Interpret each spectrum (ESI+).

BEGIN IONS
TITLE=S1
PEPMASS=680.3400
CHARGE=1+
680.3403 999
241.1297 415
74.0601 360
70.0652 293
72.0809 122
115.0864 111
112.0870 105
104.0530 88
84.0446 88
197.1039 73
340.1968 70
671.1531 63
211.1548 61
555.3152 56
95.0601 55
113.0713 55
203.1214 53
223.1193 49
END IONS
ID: Fragments with one fitting formula: 115.0864 C5H11N2O+, 113.0713 C5H9N2O+, 112.0870 C5H10N3+, 95.0601 C5H7N2+, 84.0446 C4H6NO+, 74.0601 C3H8NO+, 72.0809 C4H10N+, 70.0652 C4H8N+. Often a marker: 84.0446 (glutamate or glutamine fragment), 70.0652 (proline immonium); isomers are possible. Observed at 1.9 min.

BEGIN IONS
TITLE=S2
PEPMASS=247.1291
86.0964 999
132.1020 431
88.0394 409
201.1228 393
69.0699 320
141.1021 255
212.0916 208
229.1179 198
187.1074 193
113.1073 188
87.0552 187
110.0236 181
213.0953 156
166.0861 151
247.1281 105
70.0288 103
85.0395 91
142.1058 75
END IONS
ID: C10H19N2O5+; most likely C10H18N2O5 as [M+H]+. No structure assigned. Likely class: Carboxylic acids and derivatives. Estimated probability 1.00. Observed at 1.9 min.
Assigned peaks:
- 69.0699: C5H9+ loss of C5H10N2O5
- 70.0288: C3H4NO+ loss of C7H15NO4
- 85.0395: C3H5N2O+ loss of C7H14O4
- 86.0964: C5H12N+ loss of C5H7NO5
- 87.0552: C3H7N2O+ loss of C7H12O4
- 88.0394: C3H6NO2+ loss of C7H13NO3
- 110.0236: C5H4NO2+ loss of C5H15NO3
- 113.1073: C6H13N2+ loss of C4H6O5
- 132.1020: C6H14NO2+ loss of C4H5NO3
- 141.1021: C7H13N2O+ loss of C3H6O4
- 166.0861: C9H12NO2+ loss of CH7NO3
- 187.1074: C8H15N2O3+ loss of C2H4O2
- 201.1228: C9H17N2O3+ loss of CH2O2
- 212.0916: C10H14NO4+ loss of H2O + NH3
- 229.1179: C10H17N2O4+ loss of H2O
- 247.1281: C10H19N2O5+ (precursor)
Structure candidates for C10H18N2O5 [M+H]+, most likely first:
- Asp-Ile, CCC(C)C(NC(=O)C(N)CC(=O)O)C(=O)O 23%
- aspartylleucine, CC(C)CC(NC(=O)C(N)CC(=O)O)C(=O)O 15%
- other 62%

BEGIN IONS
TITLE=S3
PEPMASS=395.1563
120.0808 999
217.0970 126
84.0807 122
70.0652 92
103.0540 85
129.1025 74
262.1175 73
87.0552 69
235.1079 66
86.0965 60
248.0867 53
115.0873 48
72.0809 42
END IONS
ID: [M+H]+ of C17H22N4O7; probably Asp-Phe-Asn, NC(=O)CC(NC(=O)C(Cc1ccccc1)NC(=O)C(N)CC(=O)O)C(=O)O or a near isomer. A better scan would help confirm this. Estimated probability 0.70. Observed at 2.0 min.
Assigned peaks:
- 70.0652: C4H8N+
- 72.0809: C4H10N+
- 84.0807: C5H10N+
- 86.0965: C5H12N+
- 87.0552: C3H7N2O+
- 103.0540: C8H7+
- 115.0873: C5H11N2O+
- 120.0808: C8H10N+
- 129.1025: C6H13N2O+
- 217.0970: C12H13N2O2+ loss of C5H10N2O5
- 235.1079: C12H15N2O3+ loss of C5H8N2O4
Structure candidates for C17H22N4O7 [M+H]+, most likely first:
- Asp-Phe-Asn, NC(=O)CC(NC(=O)C(Cc1ccccc1)NC(=O)C(N)CC(=O)O)C(=O)O 70%
- other 30%

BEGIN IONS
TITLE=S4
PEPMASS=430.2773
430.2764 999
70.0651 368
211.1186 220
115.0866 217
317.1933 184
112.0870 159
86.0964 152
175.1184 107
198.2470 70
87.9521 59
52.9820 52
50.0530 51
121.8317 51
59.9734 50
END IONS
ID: Fragments with one fitting formula: 115.0866 C5H11N2O+, 112.0870 C5H10N3+, 86.0964 C5H12N+, 70.0651 C4H8N+. Often a marker: 86.0964 (leucine or isoleucine immonium), 70.0651 (proline immonium); isomers are possible. Observed at 2.0 min.

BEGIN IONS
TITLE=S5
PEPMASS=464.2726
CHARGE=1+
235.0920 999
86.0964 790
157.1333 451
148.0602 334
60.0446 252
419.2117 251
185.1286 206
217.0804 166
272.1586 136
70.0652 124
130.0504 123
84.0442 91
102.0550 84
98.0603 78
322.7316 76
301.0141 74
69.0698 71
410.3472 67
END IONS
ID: Fragments with one fitting formula: 157.1333 C8H17N2O+, 148.0602 C5H10NO4+, 130.0504 C5H8NO3+, 102.0550 C4H8NO2+, 98.0603 C5H8NO+, 86.0964 C5H12N+, 84.0442 C4H6NO+, 70.0652 C4H8N+, 69.0698 C5H9+, 60.0446 C2H6NO+. Often a marker: 86.0964 (leucine or isoleucine immonium); isomers are possible. Observed at 2.0 min.

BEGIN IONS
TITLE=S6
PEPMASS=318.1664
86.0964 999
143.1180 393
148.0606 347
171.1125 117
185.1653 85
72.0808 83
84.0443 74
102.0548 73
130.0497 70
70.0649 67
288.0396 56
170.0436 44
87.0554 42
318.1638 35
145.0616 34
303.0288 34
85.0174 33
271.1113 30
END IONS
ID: Tentatively Leu-Gly-Glu, CC(C)CC(N)C(=O)NCC(=O)NC(CCC(=O)O)C(=O)O or a related isomer (C13H23N3O6, [M+H]+). Estimated probability 0.51. Observed at 2.0 min.
Assigned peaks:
- 70.0649: C4H8N+
- 72.0808: C4H10N+
- 84.0443: C4H6NO+
- 86.0964: C5H12N+
- 87.0554: C3H7N2O+
- 102.0548: C4H8NO2+
- 130.0497: C5H8NO3+ loss of C8H16N2O3
- 143.1180: C7H15N2O+ loss of C6H9NO5
- 148.0606: C5H10NO4+ loss of C8H14N2O2
- 171.1125: C8H15N2O2+ loss of C5H9NO4
- 185.1653: C10H21N2O+ loss of C3H3NO5
- 318.1638: C13H24N3O6+ (precursor)

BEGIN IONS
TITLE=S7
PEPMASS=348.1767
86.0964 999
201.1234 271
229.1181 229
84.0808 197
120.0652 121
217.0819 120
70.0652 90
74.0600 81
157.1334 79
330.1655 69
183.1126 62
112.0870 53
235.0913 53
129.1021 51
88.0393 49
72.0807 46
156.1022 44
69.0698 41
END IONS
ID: Tentatively Ile-Asp-Thr, CCC(C)C(N)C(=O)NC(CC(=O)O)C(=O)NC(C(=O)O)C(C)O or a related isomer (C14H25N3O7, [M+H]+). Likely class: Polypeptides. Estimated probability 0.52. Observed at 2.1 min.
Assigned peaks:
- 69.0698: C5H9+
- 70.0652: C4H8N+
- 72.0807: C4H10N+
- 74.0600: C3H8NO+
- 84.0808: C5H10N+
- 86.0964: C5H12N+
- 88.0393: C3H6NO2+
- 112.0870: C5H10N3+
- 120.0652: C4H10NO3+
- 129.1021: C6H13N2O+
- 156.1022: C8H14NO2+ loss of C6H12N2O5
- 157.1334: C8H17N2O+ loss of C6H9NO6
- 183.1126: C9H15N2O2+ loss of C5H11NO5
- 201.1234: C9H17N2O3+ loss of C5H9NO4
- 217.0819: C8H13N2O5+ loss of C6H13NO2
- 229.1181: C10H17N2O4+ loss of C4H9NO3
- 330.1655: C14H24N3O6+ loss of H2O
Structure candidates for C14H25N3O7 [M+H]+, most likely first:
- Ile-Asp-Thr, CCC(C)C(N)C(=O)NC(CC(=O)O)C(=O)NC(C(=O)O)C(C)O 35%
- Leu-Asp-Thr, CC(C)CC(N)C(=O)NC(CC(=O)O)C(=O)NC(C(=O)O)C(C)O 5%
- other 60%

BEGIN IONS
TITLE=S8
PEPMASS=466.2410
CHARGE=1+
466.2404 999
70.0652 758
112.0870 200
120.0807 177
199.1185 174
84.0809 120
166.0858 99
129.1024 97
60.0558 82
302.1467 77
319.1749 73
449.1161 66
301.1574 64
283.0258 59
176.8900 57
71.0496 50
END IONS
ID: Fragments with one fitting formula: 129.1024 C6H13N2O+, 120.0807 C8H10N+, 112.0870 C5H10N3+, 84.0809 C5H10N+, 71.0496 C4H7O+, 70.0652 C4H8N+. Often a marker: 120.0807 (phenylalanine immonium), 84.0809 (lysine or pipecolate immonium), 70.0652 (proline immonium); isomers are possible. Observed at 2.1 min.

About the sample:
Organism or sample type: Homo sapiens
Instrument: Q Exactive
Treatment: after Trikafta
Clinical group: cystic fibrosis
Study: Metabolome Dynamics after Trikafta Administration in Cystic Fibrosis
